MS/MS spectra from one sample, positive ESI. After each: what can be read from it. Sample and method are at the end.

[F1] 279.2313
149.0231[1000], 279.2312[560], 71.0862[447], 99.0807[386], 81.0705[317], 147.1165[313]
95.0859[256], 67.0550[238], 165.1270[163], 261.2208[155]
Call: Ion formula C18H31O2+; adduct and structure open. Elutes at 35.1 min.
Assigned peaks: 67.0550 = C5H7+ | 71.0862 = C5H11+ | 81.0705 = C6H9+ (loss of C12H22O2) | 95.0859 = C7H11+ (loss of C11H20O2) | 99.0807 = C6H11O+ (loss of C12H20O) | 147.1165 = C11H15+ (loss of C7H16O2) | 165.1270 = C11H17O+ (loss of C7H14O) | 279.2312 = precursor

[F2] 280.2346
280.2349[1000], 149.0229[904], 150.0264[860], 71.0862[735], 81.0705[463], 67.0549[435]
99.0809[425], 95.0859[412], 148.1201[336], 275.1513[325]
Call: Ion formula C18H31O2+; adduct and structure open. What was isolated is the M+1 isotope of that ion. Elutes at 35.1 min.

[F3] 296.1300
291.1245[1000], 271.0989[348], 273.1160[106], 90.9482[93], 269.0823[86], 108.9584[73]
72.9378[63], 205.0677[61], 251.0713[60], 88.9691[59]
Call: Probably not a sample metabolite as such: iron adduct ion, FeC14H26NO2+. Elutes at 35.1 min.

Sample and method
MS platform: Q Exactive
Method: iterative inclusion list acquisition
Material: sewage sludge
Title: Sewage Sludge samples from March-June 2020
